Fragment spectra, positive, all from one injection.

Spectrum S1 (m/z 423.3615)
109.1014  6.81 C8H13+
123.1166  5.31
137.1295  4.88
147.1164  4.65
159.1164  6.30 C12H15+
177.1641  5.20 C13H21+
191.1819  6.67
201.1621  5.15 C15H21+
203.1765  5.60
217.1938  7.96 C16H25+
245.1902  7.42 C17H25O+
257.1893  12.48 C18H25O+
271.2054  4.97 C19H27O+
281.2233  17.60
283.2081  6.46
283.2408  13.29 C21H31+
285.2191  22.97 C20H29O+
299.2371  9.17 C21H31O+
313.2531  5.33
323.2680  4.37
405.3490  17.04 C30H45+ (H2O lost)
423.3610  100.00 C30H47O+ (precursor)
Result: Ion formula probably C30H47O+. Confidence 0.87. Elutes at 12.8 min.

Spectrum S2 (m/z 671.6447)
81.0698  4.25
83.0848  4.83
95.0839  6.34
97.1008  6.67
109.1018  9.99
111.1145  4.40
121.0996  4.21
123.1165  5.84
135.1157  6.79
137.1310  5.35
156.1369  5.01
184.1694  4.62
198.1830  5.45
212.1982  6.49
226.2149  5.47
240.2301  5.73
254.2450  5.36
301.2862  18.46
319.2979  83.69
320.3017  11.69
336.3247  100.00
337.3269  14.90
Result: The ion at 336.3247 would be the monomer if this is a proton-bound dimer. By mass alone: 97.1008 C7H13+. Formula candidates: C44H83N2O2+, score 0.31. Elutes at 12.9 min.

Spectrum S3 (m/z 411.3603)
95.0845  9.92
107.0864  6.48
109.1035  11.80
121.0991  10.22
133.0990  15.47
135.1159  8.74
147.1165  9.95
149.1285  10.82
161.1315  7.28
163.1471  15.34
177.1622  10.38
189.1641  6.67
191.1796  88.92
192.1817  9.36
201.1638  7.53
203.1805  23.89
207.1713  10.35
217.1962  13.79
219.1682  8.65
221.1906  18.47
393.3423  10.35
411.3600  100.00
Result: Ion formula probably C29H47O+. May be an in-source fragment. Elutes at 12.9 min.

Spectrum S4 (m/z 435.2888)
89.0656  8.53
95.0842  7.93
109.0635  16.32 C7H9O+
119.0814  7.68
121.1010  9.08
123.1163  78.61
133.0995  7.96
135.0808  9.66 C9H11O+
143.0822  9.08
145.1014  18.52 C11H13+
151.1113  100.00 C10H15O+
157.0987  8.12
159.0830  14.45
169.1010  8.04 C13H13+
193.1009  10.21 C15H13+
195.1180  11.44
203.1436  12.18
209.1303  9.36
417.2788  8.26 C29H37O2+ (H2O lost)
417.3729  15.04
419.3698  36.55
435.2906  17.33 C29H39O3+ (precursor)
Result: Ion formula probably C29H39O3+. Likely class: Prenol lipids. Confidence 0.88. Elutes at 12.9 min.

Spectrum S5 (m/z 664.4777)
95.0871  3.50
107.0875  3.26
121.0999  4.49
123.1158  3.72
137.0579  20.63
165.1259  10.72 C11H17O+
167.1045  3.54
193.1263  3.40
231.1711  5.20
249.1834  7.32 C16H25O2+
277.1778  100.00 C17H25O3+
278.1780  11.75
295.1913  8.23
335.2576  82.08 C21H35O3+
336.2618  11.51
351.2158  59.13 C20H31O5+
352.2196  7.06
369.2306  6.94
611.4282  99.90 C38H59O6+ (2 H2O + NH3 lost)
612.4316  18.24
629.4362  14.38 C38H61O7+ (H2O + NH3 lost)
630.4694  3.72
Result: Likely formula C38H62O8 ([M+NH4]+, ion C38H66NO8+). Confidence 0.80. Elutes at 13.0 min.

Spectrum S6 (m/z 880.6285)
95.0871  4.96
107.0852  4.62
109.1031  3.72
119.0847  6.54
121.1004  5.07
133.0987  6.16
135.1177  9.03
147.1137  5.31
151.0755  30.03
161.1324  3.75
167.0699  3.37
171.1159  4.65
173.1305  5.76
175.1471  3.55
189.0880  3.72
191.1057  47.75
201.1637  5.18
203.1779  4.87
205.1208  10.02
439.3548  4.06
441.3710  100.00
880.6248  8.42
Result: By mass alone: 151.0755 C9H11O2+, 119.0847 C9H11+. Elutes at 13.0 min.

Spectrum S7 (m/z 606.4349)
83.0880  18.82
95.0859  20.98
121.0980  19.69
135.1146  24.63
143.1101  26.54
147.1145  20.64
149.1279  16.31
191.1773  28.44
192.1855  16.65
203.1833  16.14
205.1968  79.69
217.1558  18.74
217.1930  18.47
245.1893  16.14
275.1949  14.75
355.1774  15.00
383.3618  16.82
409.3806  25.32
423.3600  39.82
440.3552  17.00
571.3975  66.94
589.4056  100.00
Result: Ion formula probably C35H60NO7+. Elutes at 13.0 min.

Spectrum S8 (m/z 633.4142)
109.1006  3.69
135.1181  4.43
147.1161  4.16
163.1448  4.17
165.1243  3.32
177.0533  31.64 C10H9O3+
187.1472  3.58
189.1619  4.54
191.1786  75.20 C14H23+
192.1847  6.12
195.0647  36.57 C10H11O4+
196.0685  3.91
203.1790  45.56 C15H23+
204.1791  3.43
205.1947  10.64 C15H25+
217.1977  3.76
221.1900  3.73
249.1856  38.89
323.1664  4.33
393.3490  14.21 C29H45+
439.3565  100.00 C30H47O2+
440.3569  15.45
Result: Tentatively COc1cc(C=CC(=O)OC2CCC3(C)C(CCC4(C)C3CC=C3C5CC(C)(C)CCC5(C(=O)O)CCC34C)C2(C)C)ccc1O or a related isomer (C40H56O6, [M+H]+). Likely class: Prenol lipids. Confidence 0.51. Elutes at 13.1 min.

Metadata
Source given for the study: eudicotyledons
Instrument: Maxis II q-TOF
Preparation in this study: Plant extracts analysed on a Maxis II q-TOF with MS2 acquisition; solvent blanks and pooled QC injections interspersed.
Data set: Various plant parts
